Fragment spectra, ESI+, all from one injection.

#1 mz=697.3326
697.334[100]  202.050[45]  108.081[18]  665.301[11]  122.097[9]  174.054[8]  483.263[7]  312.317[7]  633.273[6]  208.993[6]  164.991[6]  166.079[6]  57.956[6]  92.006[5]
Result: By mass alone: 122.097 C8H12N+, 108.081 C7H10N+. No confident formula. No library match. tR 125 s.

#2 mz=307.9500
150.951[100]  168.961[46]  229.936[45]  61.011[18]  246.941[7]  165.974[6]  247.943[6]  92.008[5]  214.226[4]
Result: Likely inorganic or metal-containing ion. (p = 0.80). tR 22 s.

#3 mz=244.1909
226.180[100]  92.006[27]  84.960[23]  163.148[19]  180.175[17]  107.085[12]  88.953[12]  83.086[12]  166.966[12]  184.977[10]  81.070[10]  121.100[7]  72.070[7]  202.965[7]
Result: Neutral losses: H2O to 226.180, CH2O2 + H2O to 180.175. Peaks explained: 226.180 C13H24NO2+, 180.175 C12H22N+, 163.148 C12H19+. Likely N-Undecanoylglycine, CCCCCCCCCCC(=O)NCC(=O)O or a close isomer (C13H25NO3, [M+H]+). (p = 0.83). tR 161 s.
Structure candidates for C13H25NO3 [M+H]+, most likely first: N-Undecanoylglycine, CCCCCCCCCCC(=O)NCC(=O)O, p=83% | something else, p=17%

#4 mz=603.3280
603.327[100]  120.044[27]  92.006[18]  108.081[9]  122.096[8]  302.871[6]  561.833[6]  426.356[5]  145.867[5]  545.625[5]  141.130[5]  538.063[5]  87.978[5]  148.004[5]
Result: By mass alone: 122.096 C8H12N+, 108.081 C7H10N+. No confident formula. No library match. tR 118 s.

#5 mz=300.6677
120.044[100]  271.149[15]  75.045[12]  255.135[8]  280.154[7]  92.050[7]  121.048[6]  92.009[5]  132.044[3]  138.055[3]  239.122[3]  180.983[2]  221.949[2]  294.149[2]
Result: By mass alone: 92.050 C6H6N+, 75.045 C3H7O2+. No confident formula. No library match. tR 141 s.

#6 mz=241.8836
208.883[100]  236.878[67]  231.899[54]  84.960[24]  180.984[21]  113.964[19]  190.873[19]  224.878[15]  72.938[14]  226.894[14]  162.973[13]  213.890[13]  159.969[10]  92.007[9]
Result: Likely inorganic or metal-containing ion. (p = 0.80). tR 14 s.

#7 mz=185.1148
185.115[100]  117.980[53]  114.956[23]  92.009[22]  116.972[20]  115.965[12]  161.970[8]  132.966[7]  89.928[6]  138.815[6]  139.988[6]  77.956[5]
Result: Likely inorganic or metal-containing ion. (p = 0.80). tR 103 s.

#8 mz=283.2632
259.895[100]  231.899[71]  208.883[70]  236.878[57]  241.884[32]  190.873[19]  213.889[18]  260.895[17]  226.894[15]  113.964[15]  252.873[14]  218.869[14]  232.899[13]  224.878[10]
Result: Likely inorganic or metal-containing ion. (p = 0.80). tR 13 s.

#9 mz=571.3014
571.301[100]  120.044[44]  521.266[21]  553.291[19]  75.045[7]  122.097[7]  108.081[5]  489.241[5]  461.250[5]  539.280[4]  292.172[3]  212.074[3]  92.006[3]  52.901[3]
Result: Neutral losses: H2O to 553.291. By mass alone: 122.097 C8H12N+, 108.081 C7H10N+, 75.045 C3H7O2+. No confident formula. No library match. tR 138 s.

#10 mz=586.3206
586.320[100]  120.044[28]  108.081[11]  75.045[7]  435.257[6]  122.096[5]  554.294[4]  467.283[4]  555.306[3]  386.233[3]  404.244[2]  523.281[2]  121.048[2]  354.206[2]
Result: Neutral losses: CH4O to 554.294. By mass alone: 122.096 C8H12N+, 108.081 C7H10N+, 75.045 C3H7O2+. No confident formula. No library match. tR 143 s.

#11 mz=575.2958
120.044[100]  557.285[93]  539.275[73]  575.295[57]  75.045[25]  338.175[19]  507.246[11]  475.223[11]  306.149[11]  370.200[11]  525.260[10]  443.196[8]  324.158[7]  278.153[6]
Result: Neutral losses: H2O to 557.285, 2 H2O to 539.275. Main product ions: 557.285 C30H41N2O8+, 539.275 C30H39N2O7+, 475.223 C28H31N2O5+, 338.175 C21H24NO3+, 120.044 C7H6NO+, 75.045 C3H7O2+. Ion formula probably C30H43N2O9+. (p = 0.81). tR 134 s.

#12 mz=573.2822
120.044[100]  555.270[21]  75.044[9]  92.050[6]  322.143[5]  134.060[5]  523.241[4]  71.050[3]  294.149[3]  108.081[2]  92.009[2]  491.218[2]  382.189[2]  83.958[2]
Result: Neutral losses: H2O to 555.270. By mass alone: 92.050 C6H6N+, 75.044 C3H7O2+. Ranked ion formulas (unconfirmed): C30H41N2O9+ (78% of fragment height). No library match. tR 150 s.

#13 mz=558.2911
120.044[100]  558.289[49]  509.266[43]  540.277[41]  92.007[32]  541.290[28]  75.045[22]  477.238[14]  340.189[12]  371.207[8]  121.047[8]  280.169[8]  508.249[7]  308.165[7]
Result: Ion formula probably C30H41N2O8+. What was isolated is the M+1 isotope of that ion. (p = 0.72). tR 140 s.

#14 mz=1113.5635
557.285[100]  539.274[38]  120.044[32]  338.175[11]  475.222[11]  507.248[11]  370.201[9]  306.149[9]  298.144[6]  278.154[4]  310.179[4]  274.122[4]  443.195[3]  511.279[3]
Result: Ion formula C60H81N4O16+; adduct and structure open. Another ion of the same compound would help confirm this. Some main peaks are unassigned, so the spectrum may be mixed. tR 134 s.

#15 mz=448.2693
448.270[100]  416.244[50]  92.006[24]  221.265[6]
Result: Neutral losses: CH4O to 416.244. Ion formula probably C25H38NO6+. (p = 0.78). tR 125 s.

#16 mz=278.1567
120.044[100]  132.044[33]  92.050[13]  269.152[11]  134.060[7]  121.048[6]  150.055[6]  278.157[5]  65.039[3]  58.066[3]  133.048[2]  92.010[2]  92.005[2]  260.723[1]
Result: By mass alone: 92.050 C6H6N+. Ranked ion formulas (unconfirmed): C16H24NOS+ (57% of fragment height). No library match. tR 143 s.

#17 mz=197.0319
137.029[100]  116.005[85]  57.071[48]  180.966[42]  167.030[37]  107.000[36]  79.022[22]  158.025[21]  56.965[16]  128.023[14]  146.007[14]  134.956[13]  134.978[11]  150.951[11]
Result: No confident formula. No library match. tR 54 s.

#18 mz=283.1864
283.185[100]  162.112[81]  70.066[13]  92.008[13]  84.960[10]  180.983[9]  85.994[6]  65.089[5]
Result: Tentatively Bis-tris propane, OCC(CO)(CO)NCCCNC(CO)(CO)CO or a related isomer (C11H26N2O6, [M+H]+). This scan alone may not settle the call. (p = 0.52). tR 103 s.
Structure candidates for C11H26N2O6 [M+H]+, most likely first: Bis-tris propane, OCC(CO)(CO)NCCCNC(CO)(CO)CO, p=24% | OCC(CO)N(CO)CCCN(CO)C(CO)CO, p=7% | something else, p=69%

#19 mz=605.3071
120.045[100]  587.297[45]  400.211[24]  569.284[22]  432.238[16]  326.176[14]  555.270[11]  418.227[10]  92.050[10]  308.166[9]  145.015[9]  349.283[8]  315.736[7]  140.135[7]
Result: Neutral losses: H2O to 587.297, 2 H2O to 569.284. By mass alone: 92.050 C6H6N+. Ranked ion formulas (unconfirmed): C31H45N2O10+ (82% of fragment height). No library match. tR 137 s.

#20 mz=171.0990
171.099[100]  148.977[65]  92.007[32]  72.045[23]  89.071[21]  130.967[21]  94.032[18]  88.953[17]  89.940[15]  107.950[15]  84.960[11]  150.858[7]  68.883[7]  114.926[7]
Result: No confident formula. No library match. tR 129 s.

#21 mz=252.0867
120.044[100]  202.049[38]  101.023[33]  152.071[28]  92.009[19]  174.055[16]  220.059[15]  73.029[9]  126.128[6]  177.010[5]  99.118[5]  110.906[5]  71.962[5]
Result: Neutral losses: CH4O to 220.059, C5H8O4 to 120.044. Fragments: 202.049 C11H8NO3+, 120.044 C7H6NO+, 101.023 C4H5O3+. [M+H]+ of C12H13NO5, probably COC(=O)c1ccccc1NC(=O)CCC(=O)O. Class: Benzene and substituted derivatives. (p = 0.82). tR 131 s.
Structure candidates for C12H13NO5 [M+H]+, most likely first: COC(=O)c1ccccc1NC(=O)CCC(=O)O, p=82% | something else, p=18%

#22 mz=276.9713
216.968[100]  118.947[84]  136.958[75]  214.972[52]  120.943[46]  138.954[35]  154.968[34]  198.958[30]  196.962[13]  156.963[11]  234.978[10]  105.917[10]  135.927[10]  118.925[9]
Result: Likely inorganic or metal-containing ion. (p = 0.80). tR 19 s.

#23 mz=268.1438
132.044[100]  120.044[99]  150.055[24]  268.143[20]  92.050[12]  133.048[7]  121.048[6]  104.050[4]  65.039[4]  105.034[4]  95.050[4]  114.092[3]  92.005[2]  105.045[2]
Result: By mass alone: 92.050 C6H6N+. Ranked ion formulas (unconfirmed): C16H18N3O+ (66% of fragment height). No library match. tR 143 s.

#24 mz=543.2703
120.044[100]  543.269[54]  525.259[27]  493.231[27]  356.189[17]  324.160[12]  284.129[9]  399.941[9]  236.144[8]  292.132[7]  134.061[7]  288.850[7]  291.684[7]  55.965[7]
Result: Neutral losses: H2O to 525.259. Ion formula probably C29H39N2O8+. (p = 0.74). tR 116 s.

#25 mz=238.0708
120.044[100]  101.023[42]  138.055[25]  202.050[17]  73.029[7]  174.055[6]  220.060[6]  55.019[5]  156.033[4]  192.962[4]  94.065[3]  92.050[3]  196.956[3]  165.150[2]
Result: Neutral losses: 2 H2O to 202.050. Assigned ions: 202.050 C11H8NO3+, 174.055 C10H8NO2+, 138.055 C7H8NO2+, 120.044 C7H6NO+, 101.023 C4H5O3+, 73.029 C3H5O2+. [M+H]+ of C11H11NO5, probably O=C(O)CCC(=O)Nc1ccccc1C(=O)O. Class: Benzene and substituted derivatives. (p = 0.82). tR 96 s.
Structure candidates for C11H11NO5 [M+H]+, most likely first: O=C(O)CCC(=O)Nc1ccccc1C(=O)O, p=82% | something else, p=18%

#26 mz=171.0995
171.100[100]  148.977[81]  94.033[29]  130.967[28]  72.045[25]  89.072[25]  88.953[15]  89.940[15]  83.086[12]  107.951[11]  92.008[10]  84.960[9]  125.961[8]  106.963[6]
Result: No confident formula. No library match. tR 156 s.

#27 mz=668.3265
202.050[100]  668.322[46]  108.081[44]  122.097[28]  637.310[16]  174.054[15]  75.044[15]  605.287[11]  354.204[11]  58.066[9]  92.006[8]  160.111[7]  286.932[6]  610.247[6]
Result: By mass alone: 122.097 C8H12N+, 108.081 C7H10N+, 75.044 C3H7O2+, 58.066 C3H8N+. Ranked ion formulas (unconfirmed): C26H55NO16P+ (85% of fragment height). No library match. tR 125 s.

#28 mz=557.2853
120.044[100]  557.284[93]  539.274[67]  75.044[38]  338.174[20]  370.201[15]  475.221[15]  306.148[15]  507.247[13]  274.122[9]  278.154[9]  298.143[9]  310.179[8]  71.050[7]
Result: Neutral losses: H2O to 539.274. Assigned ions: 539.274 C30H39N2O7+, 475.221 C28H31N2O5+, 370.201 C22H28NO4+, 338.174 C21H24NO3+, 120.044 C7H6NO+, 75.044 C3H7O2+. Tentatively COC1CC2(O)C3C(OC)C1CC3C13C(OC)CCC4(COC(=O)c5ccccc5N)C=NC1C2(O)C(OC)C43 or a related isomer (C30H40N2O8, [M+H]+). (p = 0.50). tR 132 s.
Structure candidates for C30H40N2O8 [M+H]+, most likely first: COC1CC2(O)C3C(OC)C1CC3C13C(OC)CCC4(COC(=O)c5ccccc5N)C=NC1C2(O)C(OC)C43, p=16% | something else, p=84%

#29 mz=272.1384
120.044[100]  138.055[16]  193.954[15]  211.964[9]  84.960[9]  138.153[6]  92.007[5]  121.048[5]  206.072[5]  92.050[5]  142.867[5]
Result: By mass alone: 138.055 C7H8NO2+. Ranked ion formulas (unconfirmed): C15H18N3O2+ (49% of fragment height). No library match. tR 129 s.

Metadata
Instrument: LTQ Orbitrap
Material: pure plant-isolated natural compound
Method: positive mode, LTQ Orbitrap
Run type: standard
Dataset: MSMS-Chooser-[PF017811-01]
Keywords: Natural Products, Plant isolated compounds, Pure compounds
